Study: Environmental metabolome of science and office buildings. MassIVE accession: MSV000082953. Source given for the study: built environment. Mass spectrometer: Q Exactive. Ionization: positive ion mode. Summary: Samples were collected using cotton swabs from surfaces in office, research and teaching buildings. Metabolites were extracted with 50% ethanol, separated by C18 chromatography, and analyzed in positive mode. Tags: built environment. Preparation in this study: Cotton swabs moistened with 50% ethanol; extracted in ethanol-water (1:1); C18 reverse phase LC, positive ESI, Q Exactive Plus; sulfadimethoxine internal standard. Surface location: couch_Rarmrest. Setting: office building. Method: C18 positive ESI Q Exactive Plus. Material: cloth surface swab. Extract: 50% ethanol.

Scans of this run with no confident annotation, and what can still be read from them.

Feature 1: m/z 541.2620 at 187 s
114.0912, 1; 151.0750, 1 = C9H11O2+; 181.0494, 26 = C9H9O4+;
181.0837, 1; 182.0531, 1; 189.0909, 2 = C12H13O2+;
199.0597, 1 = C9H11O5+; 219.1014, 12 = C13H15O3+; 220.1049, 3;
289.1063, 2; 307.1170, 1; 331.1541, 2;
453.3437, 1; 541.2623, 100 = precursor
Assignment: Likely undecaethylene glycol, OCCOCCOCCOCCOCCOCCOCCOCCOCCOCCOCCO (C22H46O12, [M+K]+). Class: Organooxygen compounds. Another ion of the same compound would help confirm this. (p = 0.85)

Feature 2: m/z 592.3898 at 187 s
87.0440, 11 = C4H7O2+; 89.0596, 100 = C4H9O2+; 103.0389, 3;
107.0701, 3; 131.0702, 5 = C6H11O3+; 133.0858, 81 = C6H13O3+;
175.0964, 3; 177.1119, 29 = C8H17O4+; 221.1382, 5 = C10H21O5+;
283.1743, 3; 492.3520, 5 = C25H50NO8+ loss of CH8O5; 525.2888, 6;
547.3325, 18 = C24H51O13+ loss of C2H7N; 592.3979, 45
Assignment: Likely formula C26H54O13 ([M+NH4]+, ion C26H58NO13+). Class: Organooxygen compounds. (p = 0.77).
Possible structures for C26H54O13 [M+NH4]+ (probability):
CCOCCOCCOCCOCCOCCOCCOCCOCCOCCOCCOCCOCCO: 0.43
OCCOCCOCCOCCOCCOCCCCOCCOCCOCCOCCOCCOCCO: 0.05
other: 0.52

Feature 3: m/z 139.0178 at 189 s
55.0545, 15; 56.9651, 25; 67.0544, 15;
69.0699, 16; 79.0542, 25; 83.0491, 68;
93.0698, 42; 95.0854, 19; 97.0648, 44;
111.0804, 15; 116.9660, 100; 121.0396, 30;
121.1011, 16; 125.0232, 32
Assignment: Fragments with one fitting formula: 55.0545 C4H7+.

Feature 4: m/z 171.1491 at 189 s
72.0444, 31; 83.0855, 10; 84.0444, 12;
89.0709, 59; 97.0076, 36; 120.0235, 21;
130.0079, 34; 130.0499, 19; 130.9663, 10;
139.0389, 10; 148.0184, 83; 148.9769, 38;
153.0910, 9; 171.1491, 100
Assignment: Best ion formula, uncertain: C9H19N2O+. A better scan would help confirm this. Much of the strong signal is not assigned to this ion.

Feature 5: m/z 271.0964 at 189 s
81.0699, 10 = C6H9+ loss of C10H6O4; 114.0913, 20; 119.0491, 11 = C8H7O+ loss of C8H8O3;
121.0647, 14 = C8H9O+ loss of C8H6O3; 165.0698, 30 = C13H9+ loss of C3H6O4; 183.0804, 40 = C13H11O+ loss of C3H4O3;
193.0641, 15 = C14H9O+ loss of C2H6O3; 207.1010, 9; 211.0753, 46 = C14H11O2+ loss of C2H4O2;
217.1223, 20; 221.0595, 19 = C15H9O2+ loss of CH6O2; 235.1308, 16;
253.1404, 10; 271.0960, 100 = precursor
Assignment: Likely formula C16H14O4 ([M+H]+, ion C16H15O4+). (p = 0.89).
Possible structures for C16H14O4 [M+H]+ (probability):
COc1cc(C=Cc2ccc(O)c(C=O)c2)ccc1O: 0.12
COc1cc(C=Cc2ccc(O)cc2)cc(C=O)c1O (in silico): 0.05
other: 0.83

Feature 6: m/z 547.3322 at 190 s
87.0440, 11 = C4H7O2+; 89.0596, 100 = C4H9O2+ (piece *CCOCCO); 90.0629, 2;
107.0702, 3; 130.0862, 3; 131.0702, 3;
133.0858, 60 = C6H13O3+ (piece *CCOCCOCCO); 177.1119, 16 = C8H17O4+ (piece *CCOCCOCCOCCO)
Assignment: Likely dodecaethylene glycol, OCCOCCOCCOCCOCCOCCOCCOCCOCCOCCOCCOCCO (C24H50O13, [M+H]+). Class: Organooxygen compounds. (p = 0.84).
Possible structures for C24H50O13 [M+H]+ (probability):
dodecaethylene glycol, OCCOCCOCCOCCOCCOCCOCCOCCOCCOCCOCCOCCO: 0.84
other: 0.16

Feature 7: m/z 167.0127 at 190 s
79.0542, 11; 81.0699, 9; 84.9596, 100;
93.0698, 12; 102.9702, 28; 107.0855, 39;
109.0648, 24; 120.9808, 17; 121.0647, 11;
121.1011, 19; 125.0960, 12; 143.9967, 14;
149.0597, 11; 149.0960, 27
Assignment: Reads as inorganic or metal-containing ion. A better scan would help confirm this. (p = 0.78)

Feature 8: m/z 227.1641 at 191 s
71.0492, 41 = C4H7O+ loss of C9H16O2; 99.0440, 43 = C5H7O2+ loss of C8H16O; 99.0804, 28 = C6H11O+ loss of C7H12O2;
107.0854, 22 = C8H11+ loss of C5H12O3; 109.1011, 100 = C8H13+ loss of C5H10O3; 114.0913, 91;
123.0803, 61 = C8H11O+ loss of C5H12O2; 127.1116, 46 = C8H15O+ loss of C5H8O2; 133.1011, 25 = C10H13+ loss of C3H10O3;
149.1324, 23 = C11H17+ loss of C2H6O3; 151.1116, 89 = C10H15O+ loss of C3H8O2; 173.1323, 23 = C13H17+ loss of 3 H2O;
191.1429, 37 = C13H19O+ loss of 2 H2O; 209.1518, 80
Assignment: Likely formula C13H22O3 ([M+H]+, ion C13H23O3+). (p = 0.87).
Possible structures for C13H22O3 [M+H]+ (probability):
6,6-dimethyl-2,5,10-undecanetrione, CC(=O)CCCC(C)(C)C(=O)CCC(C)=O: 0.16
other: 0.84

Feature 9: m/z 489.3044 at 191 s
59.0494, 6 = C3H7O+; 87.0440, 2 = C4H7O2+; 89.0596, 10;
101.0596, 1 = C5H9O2+; 103.0753, 8 = C5H11O2+; 133.0858, 7;
145.0497, 1 = C6H9O4+; 147.1014, 3 = C7H15O3+; 177.1121, 2;
181.0498, 1; 361.2568, 2 = C18H34N4NaO2+ loss of C6H8O3; 429.2703, 1;
473.2952, 1; 489.3048, 100 = precursor
Assignment: Best ion formula, uncertain: C24H42N4NaO5+. Another ion of the same compound would help confirm this. (p = 0.64)

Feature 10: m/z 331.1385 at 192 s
55.0545, 23 = C4H7+; 83.0491, 31 = C5H7O+; 101.0597, 100 = C5H9O2+;
111.0440, 95 = C6H7O2+; 129.0545, 86 = C6H9O3+; 137.0596, 10 = C8H9O2+ loss of C7H14O6;
147.0650, 44 = C6H11O4+ loss of C9H12O4; 149.0596, 10 = C9H9O2+ loss of C6H14O6; 151.0752, 13 = C9H11O2+ loss of C6H12O6;
181.0495, 9 = C9H9O4+ loss of C6H14O4; 185.0807, 25 = C9H13O4+ loss of C6H10O4; 203.0912, 24 = C9H15O5+ loss of C6H8O3;
295.1648, 6; 331.1399, 51 = precursor
Assignment: Best ion formula, uncertain: C15H23O8+. (p = 0.59)

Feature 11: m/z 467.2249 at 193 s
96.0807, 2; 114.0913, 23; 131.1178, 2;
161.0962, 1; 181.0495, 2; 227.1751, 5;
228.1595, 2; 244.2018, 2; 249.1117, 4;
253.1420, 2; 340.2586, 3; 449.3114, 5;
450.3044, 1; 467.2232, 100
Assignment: Ion formula C19H40KO10+; adduct and structure open. Another ion of the same compound would help confirm this.

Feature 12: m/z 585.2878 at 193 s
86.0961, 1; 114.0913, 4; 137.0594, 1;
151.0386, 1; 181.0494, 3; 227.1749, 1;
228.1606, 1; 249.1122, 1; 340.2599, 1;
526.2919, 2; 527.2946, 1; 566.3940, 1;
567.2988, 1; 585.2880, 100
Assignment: Fragments with one fitting formula: 114.0913 C6H12NO+, 86.0961 C5H12N+.

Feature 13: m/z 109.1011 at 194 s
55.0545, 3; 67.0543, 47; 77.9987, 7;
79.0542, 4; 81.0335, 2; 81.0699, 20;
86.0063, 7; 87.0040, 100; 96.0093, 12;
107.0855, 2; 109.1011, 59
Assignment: Ion formula C8H13+; adduct and structure open.

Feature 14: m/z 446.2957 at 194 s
59.0494, 71 = C3H7O+; 87.0440, 5 = C4H7O2+; 89.0596, 87 = C4H9O2+;
103.0753, 100 = C5H11O2+ (piece *CCOCCOC); 104.0786, 3; 133.0858, 57 = C6H13O3+;
147.1014, 42 = C7H15O3+ (piece *CCOCCOCCOC); 177.1119, 19 = C8H17O4+; 181.0493, 6 = C9H9O4+;
191.1275, 3; 221.1380, 3; 429.2689, 28 = C19H41O10+ loss of NH3;
430.2727, 4; 446.2968, 6 = precursor
Assignment: Likely nonaethylene glycol monomethyl ether, COCCOCCOCCOCCOCCOCCOCCOCCOCCO (C19H40O10, [M+NH4]+). Class: Organooxygen compounds. (p = 0.74).
Possible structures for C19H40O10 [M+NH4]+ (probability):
nonaethylene glycol monomethyl ether, COCCOCCOCCOCCOCCOCCOCCOCCOCCO: 0.74
other: 0.26

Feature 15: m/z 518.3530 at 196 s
59.0494, 58 = C3H7O+; 87.0440, 34 = C4H7O2+; 89.0596, 100 = C4H9O2+;
103.0753, 89 = C5H11O2+; 117.0908, 5 = C6H13O2+; 131.0701, 10 = C6H11O3+;
133.0859, 74 = C6H13O3+; 147.1015, 43 = C7H15O3+; 177.1120, 29 = C8H17O4+;
181.0493, 5 = C9H9O4+; 415.2536, 5 = C18H39O10+ loss of C5H13NO; 473.2965, 28 = C21H45O11+ loss of C2H7N;
501.1025, 8; 518.3544, 59 = precursor
Assignment: Best ion formula, uncertain: C23H52NO11+. This spectrum alone may not be enough to confirm it. (p = 0.58).
Possible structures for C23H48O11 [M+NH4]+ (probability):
CCOCCOCCOCCOCCOCCOCCOCCOCCOCCOCCOC: 0.05
COCCOCCOCCOCCCOCCOCCOCCOCCOCCOCCOC (in silico): 0.05
other: 0.90

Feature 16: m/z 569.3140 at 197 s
85.0283, 1 = C4H5O2+; 114.0913, 5; 181.0494, 5 = C9H9O4+;
181.1218, 2 = C11H17O2+; 189.0910, 2 = C12H13O2+; 191.1067, 1 = C12H15O2+;
205.0471, 3; 219.1013, 10 = C13H15O3+; 227.1272, 3 = C12H19O4+;
227.1754, 1; 245.1376, 1 = C12H21O5+; 249.1118, 11 = C14H17O4+;
361.1647, 2; 569.3140, 100 = precursor
Assignment: Likely dodecaethylene glycol, OCCOCCOCCOCCOCCOCCOCCOCCOCCOCCOCCOCCO (C24H50O13, [M+Na]+). Class: Organooxygen compounds. Another ion of the same compound would help confirm this. (p = 0.76)

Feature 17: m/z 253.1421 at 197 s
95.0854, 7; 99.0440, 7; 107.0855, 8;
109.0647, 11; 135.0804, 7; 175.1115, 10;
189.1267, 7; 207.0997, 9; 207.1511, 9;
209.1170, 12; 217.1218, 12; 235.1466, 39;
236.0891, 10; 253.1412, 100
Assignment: Neutral losses: 2 H2O to 217.1218, C2H6O to 207.0997, CH2O2 + H2O to 189.1267, C6H10O4 to 107.0855. Fragments with one fitting formula: 135.0804 C9H11O+, 109.0647 C7H9O+, 107.0855 C8H11+, 99.0440 C5H7O2+, 95.0854 C7H11+.

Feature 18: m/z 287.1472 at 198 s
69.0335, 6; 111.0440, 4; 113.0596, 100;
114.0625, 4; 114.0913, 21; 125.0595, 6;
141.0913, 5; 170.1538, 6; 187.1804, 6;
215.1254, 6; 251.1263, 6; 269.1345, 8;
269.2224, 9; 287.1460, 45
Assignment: Fragments with one fitting formula: 125.0595 C7H9O2+, 114.0913 C6H12NO+, 113.0596 C6H9O2+, 69.0335 C4H5O+.

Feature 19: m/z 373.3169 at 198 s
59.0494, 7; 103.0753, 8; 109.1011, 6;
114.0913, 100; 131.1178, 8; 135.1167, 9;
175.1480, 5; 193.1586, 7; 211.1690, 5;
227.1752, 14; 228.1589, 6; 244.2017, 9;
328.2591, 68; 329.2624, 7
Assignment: Neutral losses: C2H7N to 328.2591. Fragments with one fitting formula: 135.1167 C10H15+, 131.1178 C6H15N2O+, 114.0913 C6H12NO+, 109.1011 C8H13+, 103.0753 C5H11O2+, 59.0494 C3H7O+. Candidate ion formulas, none certain: C19H41N4O3+ (89% of fragment height).

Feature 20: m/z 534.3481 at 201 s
59.0494, 77 = C3H7O+; 73.0648, 4; 87.0440, 9 = C4H7O2+;
89.0596, 92 = C4H9O2+; 103.0753, 100 = C5H11O2+ (piece *CCOCCOC); 117.0909, 4 = C6H13O2+;
131.0702, 3; 133.0858, 60 = C6H13O3+; 147.1014, 38 = C7H15O3+ (piece *CCOCCOCCOC);
177.1119, 21 = C8H17O4+; 489.3046, 6; 508.2989, 3;
517.3214, 15 = C23H49O12+ loss of NH3; 534.3471, 7 = precursor
Assignment: Likely COCCOCCOCCOCCOCCOCCOCCOCCOCCOCCOCCO (C23H48O12, [M+NH4]+). Class: Organooxygen compounds. (p = 0.72).
Possible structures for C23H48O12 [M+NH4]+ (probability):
COCCOCCOCCOCCOCCOCCOCCOCCOCCOCCOCCO: 0.72
other: 0.28

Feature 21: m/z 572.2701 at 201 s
161.0595, 6 = C10H9O2+; 163.0752, 19 = C10H11O2+; 167.0701, 100 = C9H11O3+;
168.0734, 4; 177.0908, 5 = C11H13O2+; 179.0700, 4 = C10H11O3+;
181.0494, 40 = C9H9O4+; 181.0851, 10 = C10H13O3+; 193.0858, 26 = C11H13O3+;
233.1167, 4 = C14H17O3+; 237.1119, 4 = C13H17O4+; 355.1535, 13;
387.1797, 11; 405.1902, 27 = C22H29O7+ loss of C5H13NO5
Assignment: Tentatively Ssioriside, COc1cc(CC(CO)C(COC2OCC(O)C(O)C2O)Cc2cc(OC)c(O)c(OC)c2)cc(OC)c1O or a related isomer (C27H38O12, [M+NH4]+). Class: Lignan glycosides. (p = 0.68).
Possible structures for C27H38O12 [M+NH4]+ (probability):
Ssioriside, COc1cc(CC(CO)C(COC2OCC(O)C(O)C2O)Cc2cc(OC)c(O)c(OC)c2)cc(OC)c1O: 0.68
other: 0.32

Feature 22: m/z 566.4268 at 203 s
96.0806, 7 = C6H10N+; 114.0912, 29 = C6H12NO+; 209.1645, 25 = C12H21N2O+;
226.1910, 9 = C12H24N3O+; 227.1750, 3 = C12H23N2O2+; 228.1590, 12 = C12H22NO3+;
322.2481, 19 = C18H32N3O2+; 339.2749, 6 = C18H35N4O2+; 341.2424, 5 = C18H33N2O4+;
435.3320, 15 = C24H43N4O3+ loss of C6H13NO2; 453.3427, 4 = C24H45N4O4+ loss of C6H11NO; 548.4166, 31 = C30H54N5O4+ loss of H2O;
549.4197, 7; 566.4265, 100 = precursor
Assignment: Tentatively O=C1CCCCCNC(=O)CCCCCNC(=O)CCCCCNC(=O)CCCCCNC(=O)CCCCCN1 (C30H55N5O5, [M+H]+). (p = 0.58).
Possible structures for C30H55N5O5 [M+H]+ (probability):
O=C1CCCCCNC(=O)CCCCCNC(=O)CCCCCNC(=O)CCCCCNC(=O)CCCCCN1: 0.58
other: 0.42

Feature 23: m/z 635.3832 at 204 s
73.0647, 3; 87.0440, 15 = C4H7O2+; 89.0596, 100 = C4H9O2+ (piece *CCOCCO);
90.0629, 2; 107.0702, 3; 130.0861, 3;
131.0702, 4 = C6H11O3+; 133.0858, 59 = C6H13O3+ (piece *CCOCCOCCO); 134.0890, 2;
175.0961, 2; 177.1119, 16 = C8H17O4+ (piece *CCOCCOCCOCCO); 635.3842, 2 = precursor
Assignment: Likely HO-PEG14-OH, OCCOCCOCCOCCOCCOCCOCCOCCOCCOCCOCCOCCOCCOCCO (C28H58O15, [M+H]+). Class: Organooxygen compounds. (p = 0.83).
Possible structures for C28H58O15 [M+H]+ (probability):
HO-PEG14-OH, OCCOCCOCCOCCOCCOCCOCCOCCOCCOCCOCCOCCOCCOCCO: 0.83
other: 0.17

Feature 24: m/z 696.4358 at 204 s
73.0647, 2; 87.0440, 16 = C4H7O2+; 89.0596, 100 = C4H9O2+ (piece *CCOCCO);
90.0628, 2; 107.0702, 3; 117.0908, 2;
130.0861, 2; 131.0701, 5 = C6H11O3+; 133.0857, 62 = C6H13O3+ (piece *CCOCCOCCO);
134.0891, 2; 175.0963, 3; 177.1119, 20 = C8H17O4+ (piece *CCOCCOCCOCCO);
221.1380, 3; 679.4085, 4 = C30H63O16+ loss of NH3
Assignment: Likely HO-PEG15-OH, OCCOCCOCCOCCOCCOCCOCCOCCOCCOCCOCCOCCOCCOCCOCCO (C30H62O16, [M+NH4]+). Class: Organooxygen compounds. (p = 0.89).
Possible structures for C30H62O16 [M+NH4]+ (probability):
HO-PEG15-OH, OCCOCCOCCOCCOCCOCCOCCOCCOCCOCCOCCOCCOCCOCCOCCO: 0.89
other: 0.11

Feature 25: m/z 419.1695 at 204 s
114.0912, 25; 167.0701, 41 = C9H11O3+; 173.0594, 6 = C11H9O2+;
205.0857, 11 = C12H13O3+; 217.0856, 12 = C13H13O3+; 247.0965, 10 = C14H15O4+ loss of C8H12O4;
315.0859, 50 = C17H15O6+ loss of C5H12O2; 316.0897, 7; 330.1092, 100 = C18H18O6+•;
331.1135, 16; 343.1172, 9 = C19H19O6+ loss of C3H8O2; 351.1224, 8 = C21H19O5+ loss of CH8O3;
383.1483, 13 = C22H23O6+ loss of 2 H2O; 401.1577, 8 = C22H25O7+ loss of H2O
Assignment: Likely syringaresinol, COc1cc(C2OCC3C(c4cc(OC)c(O)c(OC)c4)OCC23)cc(OC)c1O or a close isomer (C22H26O8, [M+H]+). (p = 0.80).
Possible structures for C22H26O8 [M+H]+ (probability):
syringaresinol, COc1cc(C2OCC3C(c4cc(OC)c(O)c(OC)c4)OCC23)cc(OC)c1O: 0.43
other: 0.57

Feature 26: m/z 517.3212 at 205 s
59.0493, 93 = C3H7O+; 73.0647, 4 = C4H9O+; 87.0440, 26 = C4H7O2+;
89.0596, 100 = C4H9O2+; 103.0752, 99 = C5H11O2+; 104.0785, 2;
107.0702, 3; 117.0909, 3; 130.0863, 3;
131.0703, 4; 133.0858, 58 = C6H13O3+; 147.1014, 31 = C7H15O3+;
177.1120, 15 = C8H17O4+; 499.3259, 3
Assignment: Tentatively COCCOCCOCCOCCOCCOCCOCCOCCOCCOCCOCCO (C23H48O12, [M+H]+). Class: Organooxygen compounds. (p = 0.64).
Possible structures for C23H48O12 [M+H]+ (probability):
COCCOCCOCCOCCOCCOCCOCCOCCOCCOCCOCCO: 0.64
other: 0.36

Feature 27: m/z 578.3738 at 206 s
59.0494, 78 = C3H7O+; 73.0648, 5 = C4H9O+; 87.0440, 11 = C4H7O2+;
89.0596, 96 = C4H9O2+; 103.0753, 100 = C5H11O2+ (piece *CCOCCOC); 117.0908, 4 = C6H13O2+;
131.0701, 4; 133.0858, 61 = C6H13O3+; 147.1014, 38 = C7H15O3+ (piece *CCOCCOCCOC);
151.0388, 4 = C8H7O3+; 177.1120, 21 = C8H17O4+; 221.1377, 4;
561.3473, 11 = C25H53O13+ loss of NH3; 578.3739, 11 = precursor
Assignment: Likely COCCOCCOCCOCCOCCOCCOCCOCCOCCOCCOCCOCCO (C25H52O13, [M+NH4]+). Class: Organooxygen compounds. (p = 0.73).
Possible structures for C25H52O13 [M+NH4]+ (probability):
COCCOCCOCCOCCOCCOCCOCCOCCOCCOCCOCCOCCO: 0.73
other: 0.27

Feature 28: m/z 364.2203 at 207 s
89.0596, 4; 114.0912, 16 = C6H12NO+; 115.0947, 2;
133.0858, 2; 153.0998, 5 = C6H14N2NaO+; 219.1468, 3 = C11H20N2NaO+ loss of C6H11NO3;
238.1413, 2; 262.1523, 42 = C12H21N3NaO2+ loss of C5H10O2; 263.1359, 7 = C12H20N2NaO3+ loss of C5H11NO;
263.1566, 2; 281.1468, 63 = C12H22N2NaO4+ loss of C5H9N; 282.1499, 5;
347.1838, 2; 364.2193, 100 = precursor
Assignment: Best ion formula, uncertain: C17H31N3NaO4+. (p = 0.63)

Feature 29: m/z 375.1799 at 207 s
114.0913, 11; 136.1202, 4; 137.0596, 11 = C8H9O2+;
151.0751, 6 = C9H11O2+; 161.0596, 7 = C10H9O2+; 163.0752, 6 = C10H11O2+;
167.0701, 16 = C9H11O3+; 177.0909, 100 = C11H13O2+ loss of C10H14O4; 178.0943, 6;
193.0858, 55 = C11H13O3+ loss of C10H14O3; 194.0892, 4; 195.1015, 11 = C11H15O3+ loss of C10H12O3;
221.1170, 12 = C13H17O3+ loss of C8H10O3; 330.2153, 6
Assignment: Likely formula C21H26O6 ([M+H]+, ion C21H27O6+). (p = 0.79).
Possible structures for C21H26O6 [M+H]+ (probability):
Hexahydrocurcumin, COc1cc(CCC(=O)CC(O)CCc2ccc(O)c(OC)c2)ccc1O: 0.05
CC=Cc1cc(OC)c(O)c(C(CO)Cc2cc(OC)c(O)c(OC)c2)c1: 0.04
COc1cc(C2Oc3c(OC)cc(CCCO)cc3C2C)cc(OC)c1O (in silico): 0.04
other: 0.87
